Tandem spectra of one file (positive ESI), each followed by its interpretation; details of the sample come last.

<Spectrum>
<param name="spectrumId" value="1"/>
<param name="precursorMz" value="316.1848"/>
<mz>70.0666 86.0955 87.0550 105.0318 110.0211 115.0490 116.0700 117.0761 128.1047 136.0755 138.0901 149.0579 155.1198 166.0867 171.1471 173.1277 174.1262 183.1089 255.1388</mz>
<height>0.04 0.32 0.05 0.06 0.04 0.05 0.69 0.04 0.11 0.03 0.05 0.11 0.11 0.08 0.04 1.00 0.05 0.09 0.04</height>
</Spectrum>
Ion C14H26N3O5+, likely [M+H]+ of C14H25N3O5; structure open. Class: Carboxylic acids and derivatives. Observed at 2.2 min.
Annotated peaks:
- 174.1262 = C12H16N+ loss of C2H10N2O5
- 173.1277 = C8H17N2O2+ loss of C6H9NO3
- 166.0867 = C9H12NO2+ loss of C5H14N2O3
- 149.0579 = C7H7N3O+•
- 138.0901 = C8H12NO+ loss of C6H14N2O4
- 116.0700 = C5H10NO2+
- 115.0490 = C4H7N2O2+
- 87.0550 = C3H7N2O+
- 86.0955 = C5H12N+
Candidates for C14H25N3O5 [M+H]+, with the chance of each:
- Ser-Ile-Pro, CCC(C)C(NC(=O)C(N)CO)C(=O)N1CCCC1C(=O)O: 6%
- Ser-Leu-Pro, CC(C)CC(NC(=O)C(N)CO)C(=O)N1CCCC1C(=O)O: 4%
- not listed: 90%

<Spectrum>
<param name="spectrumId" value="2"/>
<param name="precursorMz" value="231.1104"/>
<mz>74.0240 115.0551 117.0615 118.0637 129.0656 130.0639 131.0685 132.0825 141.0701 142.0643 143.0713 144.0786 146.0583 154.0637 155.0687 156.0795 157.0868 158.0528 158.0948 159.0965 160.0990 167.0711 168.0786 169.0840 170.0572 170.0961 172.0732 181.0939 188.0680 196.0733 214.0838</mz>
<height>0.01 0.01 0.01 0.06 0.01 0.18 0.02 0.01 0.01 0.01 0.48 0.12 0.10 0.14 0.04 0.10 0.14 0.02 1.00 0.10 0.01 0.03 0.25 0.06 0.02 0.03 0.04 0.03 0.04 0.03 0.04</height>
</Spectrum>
[M+H]+ of C13H14N2O2, probably Tetrahydroharman-3-carboxylic acid, CC1NC(C(=O)O)Cc2c1[nH]c1ccccc21. Class: Harmala alkaloids. Observed at 2.7 min.
Annotated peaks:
- 158.0948 = C11H12N+ loss of C2H3NO2
- 156.0795 = C11H10N+ loss of C2H5NO2
- 154.0637 = C11H8N+ loss of C2H7NO2
- 143.0713 = C10H9N+•
- 130.0639 = C9H8N+ indolylmethyl (quinolinium)
- 118.0637 = C8H8N+ loss of C5H7NO2
Candidates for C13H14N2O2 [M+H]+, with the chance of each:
- Tetrahydroharman-3-carboxylic acid, CC1NC(C(=O)O)Cc2c1[nH]c1ccccc21: 73%
- CC1c2c([nH]c3ccccc23)CNC1C(=O)O: 4%
- not listed: 23%

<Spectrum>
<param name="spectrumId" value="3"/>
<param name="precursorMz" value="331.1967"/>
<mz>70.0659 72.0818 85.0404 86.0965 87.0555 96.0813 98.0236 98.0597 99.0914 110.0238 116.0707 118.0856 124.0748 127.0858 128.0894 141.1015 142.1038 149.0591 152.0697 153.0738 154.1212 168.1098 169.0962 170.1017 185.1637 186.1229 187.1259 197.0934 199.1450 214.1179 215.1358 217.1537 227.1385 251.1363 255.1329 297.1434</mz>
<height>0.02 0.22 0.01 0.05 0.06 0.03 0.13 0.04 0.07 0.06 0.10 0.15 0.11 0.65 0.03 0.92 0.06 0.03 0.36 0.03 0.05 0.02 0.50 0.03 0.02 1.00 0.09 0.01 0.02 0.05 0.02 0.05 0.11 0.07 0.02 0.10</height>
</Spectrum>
Tentatively Asn-Val-Val, CC(C)C(NC(=O)C(NC(=O)C(N)CC(N)=O)C(C)C)C(=O)O or a related isomer (C14H26N4O5, [M+H]+). Observed at 0.9 min.
Annotated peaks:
- 251.1363 = C13H19N2O3+ loss of CH8N2O2
- 227.1385 = C11H19N2O3+ loss of C3H8N2O2
- 217.1537 = C10H21N2O3+ loss of C4H6N2O2
- 214.1179 = C9H16N3O3+ loss of C5H11NO2
- 186.1229 = C8H16N3O2+ loss of C6H11NO3
- 169.0962 = C8H13N2O2+ loss of C6H14N2O3
- 154.1212 = C9H16NO+ loss of C5H11N3O4
- 152.0697 = C8H10NO2+ loss of C6H17N3O3
- 141.1015 = C7H13N2O+ loss of C7H14N2O4
- 127.0858 = C6H11N2O+
- 124.0748 = C7H10NO+
- 118.0856 = C5H12NO2+
- 116.0707 = C5H10NO2+
- 110.0238 = C5H4NO2+
- 99.0914 = C5H11N2+
- 98.0236 = C4H4NO2+
- 87.0555 = C3H7N2O+
- 86.0965 = C5H12N+
Candidates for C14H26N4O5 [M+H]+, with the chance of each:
- Asn-Val-Val, CC(C)C(NC(=O)C(NC(=O)C(N)CC(N)=O)C(C)C)C(=O)O: 62%
- not listed: 38%

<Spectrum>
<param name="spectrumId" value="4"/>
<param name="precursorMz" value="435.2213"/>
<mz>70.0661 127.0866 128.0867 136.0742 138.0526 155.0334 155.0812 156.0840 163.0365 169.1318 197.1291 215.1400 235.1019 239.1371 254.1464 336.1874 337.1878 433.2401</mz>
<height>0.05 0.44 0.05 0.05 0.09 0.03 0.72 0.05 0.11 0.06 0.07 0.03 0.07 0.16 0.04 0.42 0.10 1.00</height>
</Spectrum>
Ion C21H31N4O6+, likely [M+H]+ of C21H30N4O6; structure open. Observed at 2.3 min.

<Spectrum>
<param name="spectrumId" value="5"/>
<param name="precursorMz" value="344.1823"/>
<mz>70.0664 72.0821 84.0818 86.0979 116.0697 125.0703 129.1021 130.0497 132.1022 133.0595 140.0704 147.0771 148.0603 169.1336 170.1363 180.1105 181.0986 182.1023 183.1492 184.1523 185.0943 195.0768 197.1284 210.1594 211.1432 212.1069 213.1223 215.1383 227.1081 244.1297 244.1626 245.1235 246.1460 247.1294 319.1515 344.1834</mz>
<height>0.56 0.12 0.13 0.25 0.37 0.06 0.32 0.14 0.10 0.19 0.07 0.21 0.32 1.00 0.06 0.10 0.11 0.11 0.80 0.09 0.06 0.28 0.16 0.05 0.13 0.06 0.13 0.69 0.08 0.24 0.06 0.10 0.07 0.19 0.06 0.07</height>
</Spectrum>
Ion C15H26N3O6+, likely [M+H]+ of C15H25N3O6; structure open. This scan alone may not settle the call. Observed at 0.4 min.
Annotated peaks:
- 344.1834 = C15H26N3O6+ (precursor)
- 247.1294 = C10H19N2O5+ loss of C5H7NO
- 215.1383 = C10H19N2O3+ loss of C5H7NO3
- 213.1223 = C10H17N2O3+ loss of C5H9NO3
- 212.1069 = C14H14NO+ loss of CH12N2O5
- 211.1432 = C11H19N2O2+ loss of C4H7NO4
- 210.1594 = C11H20N3O+ loss of C4H6O5
- 197.1284 = C10H17N2O2+ loss of C5H9NO4
- 195.0768 = C9H11N2O3+ loss of C6H15NO3
- 183.1492 = C10H19N2O+ loss of C5H7NO5
- 182.1023 = C6H16NO5+ loss of C9H10N2O
- 169.1336 = C9H17N2O+ loss of C6H9NO5
- 148.0603 = C5H10NO4+ loss of C10H16N2O2
- 147.0771 = C5H11N2O3+ loss of C10H15NO3
- 140.0704 = C7H10NO2+
- 133.0595 = C4H9N2O3+
- 132.1022 = C6H14NO2+
- 130.0497 = C5H8NO3+
- 129.1021 = C6H13N2O+
- 125.0703 = C6H9N2O+
- 116.0697 = C5H10NO2+
Candidates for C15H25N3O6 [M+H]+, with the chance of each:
- Glu-Pro-Val, CC(C)C(NC(=O)C1CCCN1C(=O)C(N)CCC(=O)O)C(=O)O: 44%
- Glu-Val-Pro, CC(C)C(NC(=O)C(N)CCC(=O)O)C(=O)N1CCCC1C(=O)O: 3%
- not listed: 53%

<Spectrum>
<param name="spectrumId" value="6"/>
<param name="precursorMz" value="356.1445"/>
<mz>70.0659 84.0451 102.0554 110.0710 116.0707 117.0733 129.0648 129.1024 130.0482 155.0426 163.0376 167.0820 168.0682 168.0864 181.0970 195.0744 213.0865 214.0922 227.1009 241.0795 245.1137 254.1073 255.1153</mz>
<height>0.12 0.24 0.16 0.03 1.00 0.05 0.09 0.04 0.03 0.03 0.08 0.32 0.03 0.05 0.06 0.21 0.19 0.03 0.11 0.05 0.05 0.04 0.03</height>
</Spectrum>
Ion C15H22N3O7+, likely [M+H]+ of C15H21N3O7; structure open. Observed at 0.8 min.
Annotated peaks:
- 245.1137 = C10H17N2O5+ loss of C5H5NO2
- 241.0795 = C10H13N2O5+ loss of C5H9NO2
- 227.1009 = C10H15N2O4+ loss of C5H7NO3
- 213.0865 = C9H13N2O4+ loss of C6H9NO3
- 195.0744 = C9H11N2O3+ loss of C6H11NO4
- 181.0970 = C9H13N2O2+ loss of C6H9NO5
- 167.0820 = C8H11N2O2+ loss of C7H11NO5
- 163.0376 = C9H7O3+ loss of C6H15N3O4
- 129.0648 = C5H9N2O2+
- 116.0707 = C5H10NO2+
- 102.0554 = C4H8NO2+
- 84.0451 = C4H6NO+
- 70.0659 = C4H8N+
Candidates, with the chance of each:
- Glu-Glu-Pro, NC(CCC(=O)O)C(=O)NC(CCC(=O)O)C(=O)N1CCCC1C(=O)O as [M+H-H2O]+: 18%
- O=C(O)CCC(NC(=O)C1CCC(=O)N1)C(=O)N1CCCC1C(=O)O as [M+H]+ (in silico): 13%
- not listed: 69%

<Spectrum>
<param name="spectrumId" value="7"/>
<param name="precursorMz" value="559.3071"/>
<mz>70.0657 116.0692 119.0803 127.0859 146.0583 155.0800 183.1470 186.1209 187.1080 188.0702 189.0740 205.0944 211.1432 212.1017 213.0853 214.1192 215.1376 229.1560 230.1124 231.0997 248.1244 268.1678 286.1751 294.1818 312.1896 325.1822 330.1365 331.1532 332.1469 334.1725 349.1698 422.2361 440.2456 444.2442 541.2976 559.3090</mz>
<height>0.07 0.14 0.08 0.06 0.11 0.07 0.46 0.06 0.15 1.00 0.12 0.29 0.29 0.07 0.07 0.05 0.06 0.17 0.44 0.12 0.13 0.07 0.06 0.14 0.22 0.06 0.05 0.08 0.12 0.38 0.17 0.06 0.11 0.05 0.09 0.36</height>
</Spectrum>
Low-mass fragments fit 119.0803 C4H11N2O2+, 116.0692 C5H10NO2+, 70.0657 C4H8N+. No formula scored well. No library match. Observed at 1.0 min.

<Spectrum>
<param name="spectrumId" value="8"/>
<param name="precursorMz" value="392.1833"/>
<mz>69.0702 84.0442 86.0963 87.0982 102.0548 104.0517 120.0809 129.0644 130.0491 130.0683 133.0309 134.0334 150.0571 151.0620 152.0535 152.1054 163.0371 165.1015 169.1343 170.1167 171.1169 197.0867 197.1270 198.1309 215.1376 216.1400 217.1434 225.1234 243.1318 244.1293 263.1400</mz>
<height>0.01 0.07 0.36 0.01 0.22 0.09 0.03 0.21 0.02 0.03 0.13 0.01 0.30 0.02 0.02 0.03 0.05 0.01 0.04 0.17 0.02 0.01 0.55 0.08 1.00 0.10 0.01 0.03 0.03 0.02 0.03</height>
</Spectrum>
Tentatively Ile-Glu-Met, CCC(C)C(N)C(=O)NC(CCC(=O)O)C(=O)NC(CCSC)C(=O)O or a related isomer (C16H29N3O6S, [M+H]+). Observed at 2.2 min.
Annotated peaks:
- 215.1376 = C10H19N2O3+ loss of C6H11NO3S
- 197.1270 = C10H17N2O2+ loss of C6H13NO4S
- 170.1167 = C9H16NO2+
- 150.0571 = C5H12NO2S+
- 133.0309 = C5H9O2S+
- 129.0644 = C5H9N2O2+
- 104.0517 = C4H10NS+
- 102.0548 = C4H8NO2+
- 86.0963 = C5H12N+
- 84.0442 = C4H6NO+

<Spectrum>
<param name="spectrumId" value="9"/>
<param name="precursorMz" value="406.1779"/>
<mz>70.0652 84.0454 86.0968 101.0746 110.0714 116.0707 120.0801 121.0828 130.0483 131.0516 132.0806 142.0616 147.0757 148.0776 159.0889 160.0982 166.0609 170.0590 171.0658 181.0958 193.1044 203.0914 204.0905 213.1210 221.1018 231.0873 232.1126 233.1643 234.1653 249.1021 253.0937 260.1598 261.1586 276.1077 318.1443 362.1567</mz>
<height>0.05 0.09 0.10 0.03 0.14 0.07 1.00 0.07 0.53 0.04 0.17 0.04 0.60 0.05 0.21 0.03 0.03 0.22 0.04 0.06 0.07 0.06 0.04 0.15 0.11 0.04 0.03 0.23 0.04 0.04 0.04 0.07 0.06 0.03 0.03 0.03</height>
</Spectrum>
Low-mass fragments fit 147.0757 C5H11N2O3+, 132.0806 C9H10N+, 120.0801 C8H10N+, 116.0707 C5H10NO2+, 86.0968 C5H12N+, 70.0652 C4H8N+. Commonly read as 120.0801 (phenylalanine immonium), though other structures fit. No formula scored well. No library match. Observed at 2.7 min.

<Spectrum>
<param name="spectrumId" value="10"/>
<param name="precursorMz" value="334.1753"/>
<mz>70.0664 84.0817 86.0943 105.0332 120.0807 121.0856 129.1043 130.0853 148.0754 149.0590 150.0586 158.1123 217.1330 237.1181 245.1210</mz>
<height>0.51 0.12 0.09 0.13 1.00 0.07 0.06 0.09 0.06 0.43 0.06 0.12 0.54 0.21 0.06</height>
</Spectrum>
Tentatively Pro-Phe-Ala, CC(NC(=O)C(Cc1ccccc1)NC(=O)C1CCCN1)C(=O)O or a related isomer (C17H23N3O4, [M+H]+). Observed at 1.4 min.
Annotated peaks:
- 217.1330 = C13H17N2O+ loss of C4H7NO3
- 149.0590 = C9H9O2+ loss of C8H15N3O2
- 148.0754 = C9H10NO+ loss of C8H14N2O3
- 130.0853 = C6H12NO2+
- 120.0807 = C8H10N+
- 105.0332 = C7H5O+
- 84.0817 = C5H10N+
Candidates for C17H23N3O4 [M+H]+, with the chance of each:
- Pro-Phe-Ala, CC(NC(=O)C(Cc1ccccc1)NC(=O)C1CCCN1)C(=O)O: 39%
- not listed: 61%

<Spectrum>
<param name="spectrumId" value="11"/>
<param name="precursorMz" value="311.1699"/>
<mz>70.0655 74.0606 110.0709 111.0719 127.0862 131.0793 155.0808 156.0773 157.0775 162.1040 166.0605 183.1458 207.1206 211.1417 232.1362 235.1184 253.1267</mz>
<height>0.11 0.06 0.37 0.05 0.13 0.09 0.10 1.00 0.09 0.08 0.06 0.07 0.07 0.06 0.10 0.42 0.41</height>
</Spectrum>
Ion C14H23N4O4+, likely [M+H]+ of C14H22N4O4; structure open. Observed at 1.8 min.
Annotated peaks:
- 235.1184 = C11H15N4O2+ loss of C3H8O2
- 166.0605 = C7H8N3O2+ loss of C7H15NO2
- 155.0808 = C7H11N2O2+ loss of C7H12N2O2
- 127.0862 = C6H11N2O+ loss of C8H12N2O3
- 110.0709 = C5H8N3+
- 74.0606 = C3H8NO+
- 70.0655 = C4H8N+

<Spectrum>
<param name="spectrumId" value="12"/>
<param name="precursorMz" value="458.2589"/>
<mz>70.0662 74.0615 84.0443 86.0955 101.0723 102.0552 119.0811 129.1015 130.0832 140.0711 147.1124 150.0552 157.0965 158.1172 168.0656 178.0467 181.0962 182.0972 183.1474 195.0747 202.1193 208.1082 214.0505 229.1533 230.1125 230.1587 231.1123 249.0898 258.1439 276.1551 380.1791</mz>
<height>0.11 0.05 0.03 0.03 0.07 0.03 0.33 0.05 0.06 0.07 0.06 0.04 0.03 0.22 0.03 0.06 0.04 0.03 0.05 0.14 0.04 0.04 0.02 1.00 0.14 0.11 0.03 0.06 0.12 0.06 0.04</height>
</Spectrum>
Ion C20H36N5O7+, likely [M+H]+ of C20H35N5O7; structure open. Observed at 1.7 min.
Annotated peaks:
- 276.1551 = C11H22N3O5+ loss of C9H14N2O2
- 258.1439 = C11H20N3O4+
- 249.0898 = C17H13O2+
- 230.1125 = C9H16N3O4+
- 229.1533 = C11H21N2O3+
- 181.0962 = C9H13N2O2+
- 158.1172 = C8H16NO2+
- 150.0552 = C8H8NO2+
- 147.1124 = C6H15N2O2+
- 140.0711 = C7H10NO2+
- 129.1015 = C6H13N2O+
- 119.0811 = C4H11N2O2+
Candidates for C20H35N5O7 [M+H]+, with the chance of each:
- CCC(C)C(NC(=O)C1CCCN1C(=O)C(CCC(N)=O)NC(=O)C(N)C(C)O)C(=O)O (in silico): 7%
- CC(C)CC(NC(=O)C1CCCN1C(=O)C(CCC(N)=O)NC(=O)C(N)C(C)O)C(=O)O (in silico): 4%
- not listed: 89%

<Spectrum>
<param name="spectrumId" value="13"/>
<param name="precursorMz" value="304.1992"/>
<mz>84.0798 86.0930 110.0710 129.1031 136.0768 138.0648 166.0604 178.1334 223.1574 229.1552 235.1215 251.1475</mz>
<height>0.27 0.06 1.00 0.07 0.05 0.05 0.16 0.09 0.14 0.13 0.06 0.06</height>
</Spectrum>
Low-mass fragments fit 129.1031 C6H13N2O+, 84.0798 C5H10N+. Commonly read as 84.0798 (lysine or pipecolate immonium), though other structures fit. Tentative formulas, best first: C17H26N3O2+ 0.16. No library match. Observed at 1.6 min.

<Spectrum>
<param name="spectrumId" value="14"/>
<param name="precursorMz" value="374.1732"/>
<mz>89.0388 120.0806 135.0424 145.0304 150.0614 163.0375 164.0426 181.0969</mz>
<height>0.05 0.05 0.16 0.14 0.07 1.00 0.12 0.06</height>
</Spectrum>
Tentative formulas, best first: C16H28N3O5S+ 0.10. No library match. Observed at 2.3 min.

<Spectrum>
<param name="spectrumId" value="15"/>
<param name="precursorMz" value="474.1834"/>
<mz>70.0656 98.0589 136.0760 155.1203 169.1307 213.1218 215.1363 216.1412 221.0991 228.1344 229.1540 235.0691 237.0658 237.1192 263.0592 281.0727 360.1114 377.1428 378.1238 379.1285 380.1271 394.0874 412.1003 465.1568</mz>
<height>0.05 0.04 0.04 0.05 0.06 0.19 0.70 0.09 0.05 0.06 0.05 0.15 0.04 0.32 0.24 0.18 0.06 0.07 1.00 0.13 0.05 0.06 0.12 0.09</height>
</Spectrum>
Best ion formula, uncertain: C21H29N3NaO8+. This ion alone may not settle the call. Observed at 2.7 min.
Annotated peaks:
- 378.1238 = C15H21N3NaO7+ loss of C6H8O
- 281.0727 = C10H14N2NaO6+ loss of C11H15NO2
- 237.1192 = C10H18N2NaO3+
- 215.1363 = C8H20N2NaO3+
- 169.1307 = C7H18N2NaO+
- 136.0760 = C8H10NO+
- 98.0589 = C5H8NO+
- 70.0656 = C4H8N+

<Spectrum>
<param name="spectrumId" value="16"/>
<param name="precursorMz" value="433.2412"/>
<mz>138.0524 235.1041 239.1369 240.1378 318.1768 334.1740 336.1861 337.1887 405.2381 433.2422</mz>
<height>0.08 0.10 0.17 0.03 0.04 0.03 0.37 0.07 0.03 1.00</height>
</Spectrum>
Tentatively CC(C)C(N)C(=O)NC(C(=O)N1CCCC1C(=O)N1CCCC1C(=O)O)C(C)C or a related isomer (C20H34N4O5, [M+Na]+). Class: Polypeptides. Observed at 2.0 min.
Annotated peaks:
- 433.2422 = C20H34N4NaO5+ (precursor)
- 336.1861 = C15H27N3NaO4+ loss of C5H7NO
- 318.1768 = C15H25N3NaO3+ loss of C5H9NO2
- 138.0524 = C5H9NNaO2+
Candidates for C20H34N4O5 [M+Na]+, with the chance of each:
- CC(C)C(N)C(=O)NC(C(=O)N1CCCC1C(=O)N1CCCC1C(=O)O)C(C)C: 65%
- not listed: 35%

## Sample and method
Source given for the study: food metagenome
Acquired on: maXis
Method: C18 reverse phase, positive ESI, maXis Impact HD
Material: food
Extract: ethanol-water
Project: GFOP - Food - Plate1-26;28
Keywords: Food, Global FoodOmics, GFOP, Beverage
Accession: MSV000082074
